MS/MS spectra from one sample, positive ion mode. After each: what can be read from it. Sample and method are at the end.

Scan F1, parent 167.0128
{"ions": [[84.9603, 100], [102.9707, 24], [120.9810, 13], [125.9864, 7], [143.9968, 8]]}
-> Reads as inorganic or metal-containing ion. (p = 0.80). Eluted at 8.8 min.

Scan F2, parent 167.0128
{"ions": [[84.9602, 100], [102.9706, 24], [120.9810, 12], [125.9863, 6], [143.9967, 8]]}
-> Reads as inorganic or metal-containing ion. (p = 0.80). Eluted at 6.8 min.

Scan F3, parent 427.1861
{"ions": [[100.0399, 4, "C4H6NO2+"], [101.0601, 39, "C5H9O2+"], [102.0635, 12], [135.0807, 7, "C9H11O+"], [145.1011, 3], [147.0803, 5, "C10H11O+"], [161.0963, 9, "C11H13O+"], [173.0961, 26, "C12H13O+"], [234.1123, 100, "C13H16NO3+"], [427.1855, 10, "C23H27N2O6+ (precursor)"]]}
-> [M+H]+ of C23H26N2O6; best candidate, uncertain: CC(C)(c1ccc(OCC2CNC(=O)O2)cc1)c1ccc(OCC2CNC(=O)O2)cc1. (p = 0.54). Eluted at 8.0 min.
Structure candidates for C23H26N2O6 [M+H]+, most likely first: CC(C)(c1ccc(OCC2CNC(=O)O2)cc1)c1ccc(OCC2CNC(=O)O2)cc1: 54%; something else: 46%

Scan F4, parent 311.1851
{"ions": [[111.0445, 5, "C6H7O2+"], [153.0546, 10, "C8H9O3+"], [181.0495, 5, "C9H9O4+"], [191.1069, 5, "C12H15O2+"], [209.1172, 100, "C12H17O3+"], [237.1120, 73, "C13H17O4+"], [255.1229, 13, "C13H19O5+"], [270.1395, 3], [293.1746, 9, "C17H25O4+"], [311.1837, 7, "C17H27O5+ (precursor)"]]}
-> C17H27O5+; most likely C17H26O5 as [M+H]+. No structure assigned. (p = 0.83). Eluted at 9.1 min.

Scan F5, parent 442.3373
{"ions": [[99.0809, 4], [101.0964, 3], [115.0756, 10, "C6H11O2+"], [117.0912, 100, "C6H13O2+"], [175.1328, 41, "C9H19O3+"], [233.1746, 14, "C12H25O4+"], [251.1850, 6, "C12H27O5+"], [425.3106, 14]]}
-> Likely PPG (7), CC(O)COC(C)COC(C)COC(C)COC(C)COC(C)COC(C)CO (C21H44O8, [M+NH4]+). (p = 0.76). Eluted at 7.0 min.
Structure candidates for C21H44O8 [M+NH4]+, most likely first: PPG (7), CC(O)COC(C)COC(C)COC(C)COC(C)COC(C)COC(C)CO: 76%; CC(O)COCC(C)OCC(C)OCC(C)OCC(C)OCC(C)OCC(C)O: 4%; something else: 20%

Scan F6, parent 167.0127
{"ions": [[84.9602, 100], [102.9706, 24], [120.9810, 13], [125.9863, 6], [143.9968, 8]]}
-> Reads as inorganic or metal-containing ion. (p = 0.80). Eluted at 8.1 min.

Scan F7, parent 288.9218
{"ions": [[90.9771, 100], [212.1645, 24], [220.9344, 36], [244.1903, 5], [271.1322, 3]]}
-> Reads as inorganic or metal-containing ion. This scan alone may not settle the call. (p = 0.78). Eluted at 8.2 min.

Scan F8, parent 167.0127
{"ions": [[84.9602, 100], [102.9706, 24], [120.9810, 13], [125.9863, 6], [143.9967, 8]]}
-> Reads as inorganic or metal-containing ion. (p = 0.80). Eluted at 7.2 min.

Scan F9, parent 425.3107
{"ions": [[90.9770, 38], [91.1175, 4], [99.0808, 6, "C6H11O+"], [115.0753, 7, "C6H11O2+"], [117.0912, 100, "C6H13O2+"], [175.1331, 28, "C9H19O3+"], [193.1424, 6], [220.9344, 34], [233.1753, 7, "C12H25O4+"], [288.9224, 19], [314.8531, 5], [314.8863, 6]]}
-> Likely PPG (7), CC(O)COC(C)COC(C)COC(C)COC(C)COC(C)COC(C)CO (C21H44O8, [M+H]+). Class: Organooxygen compounds. (p = 0.76). Eluted at 7.0 min.
Structure candidates for C21H44O8 [M+H]+, most likely first: PPG (7), CC(O)COC(C)COC(C)COC(C)COC(C)COC(C)COC(C)CO: 76%; CC(O)COCC(C)OCC(C)OCC(C)OCC(C)OCC(C)OCC(C)O: 4%; something else: 20%

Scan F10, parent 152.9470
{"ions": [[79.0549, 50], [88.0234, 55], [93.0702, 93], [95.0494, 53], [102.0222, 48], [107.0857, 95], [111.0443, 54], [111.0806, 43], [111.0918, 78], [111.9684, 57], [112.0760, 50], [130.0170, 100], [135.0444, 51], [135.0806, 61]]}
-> No confident formula. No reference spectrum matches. Eluted at 7.5 min.

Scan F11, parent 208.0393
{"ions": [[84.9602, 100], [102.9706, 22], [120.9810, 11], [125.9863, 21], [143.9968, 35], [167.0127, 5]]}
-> Likely calcium adduct ion: CaC7H10N3O2+. (p = 0.80). Eluted at 8.2 min.

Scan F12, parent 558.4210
{"ions": [[99.0808, 4, "C6H11O+"], [101.0966, 3], [115.0756, 13, "C6H11O2+"], [117.0912, 100, "C6H13O2+"], [175.1328, 40, "C9H19O3+"], [233.1746, 14, "C12H25O4+"], [291.2179, 4]]}
-> [M+NH4]+ of C27H56O10; best candidate, uncertain: PPG (9), CC(O)COC(C)COC(C)COC(C)COC(C)COC(C)COC(C)COC(C)COC(C)CO. (p = 0.67). Eluted at 8.4 min.
Structure candidates for C27H56O10 [M+NH4]+, most likely first: PPG (9), CC(O)COC(C)COC(C)COC(C)COC(C)COC(C)COC(C)COC(C)COC(C)CO: 67%; something else: 33%

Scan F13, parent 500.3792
{"ions": [[99.0807, 4, "C6H11O+"], [101.0965, 4], [115.0756, 12, "C6H11O2+"], [117.0912, 100, "C6H13O2+"], [175.1329, 43, "C9H19O3+"], [233.1746, 15, "C12H25O4+"], [251.1849, 4], [291.2165, 4], [309.2263, 4], [483.3521, 7]]}
-> Likely PPG (8), CC(O)COC(C)COC(C)COC(C)COC(C)COC(C)COC(C)COC(C)CO (C24H50O9, [M+NH4]+). Class: Organooxygen compounds. (p = 0.77). Eluted at 7.7 min.
Structure candidates for C24H50O9 [M+NH4]+, most likely first: PPG (8), CC(O)COC(C)COC(C)COC(C)COC(C)COC(C)COC(C)COC(C)CO: 77%; OCCCOCCCOCCCOCCCOCCCOCCCOCCCOCCCO: 5%; CC(O)COC(C)COC(C)COC(C)COCC(C)OCC(C)OCC(C)OCC(C)O: 4%; something else: 14%

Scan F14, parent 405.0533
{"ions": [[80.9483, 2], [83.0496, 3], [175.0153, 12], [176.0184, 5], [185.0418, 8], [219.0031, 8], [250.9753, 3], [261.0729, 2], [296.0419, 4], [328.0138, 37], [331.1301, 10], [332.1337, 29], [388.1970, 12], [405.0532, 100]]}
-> C24H18ClS2+; most likely C24H18ClS2 as [M]+. No structure assigned. Eluted at 9.5 min.

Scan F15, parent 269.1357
{"ions": [[80.9484, 11], [81.0703, 9, "C6H9+"], [95.0861, 11, "C7H11+"], [107.0857, 7, "C8H11+"], [109.1013, 7, "C8H13+"], [119.0853, 6, "C9H11+"], [121.1013, 10, "C9H13+"], [135.1167, 8, "C10H15+"], [161.1320, 6], [201.1634, 9], [209.0596, 6], [237.1851, 11], [251.2003, 19], [269.1354, 100, "C12H22NaO5+ (precursor)"]]}
-> Best ion formula, uncertain: C12H22NaO5+. The call may need more than this one scan. (p = 0.58). Eluted at 9.1 min.

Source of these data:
MS platform: Q Exactive
Run type: blank
Title: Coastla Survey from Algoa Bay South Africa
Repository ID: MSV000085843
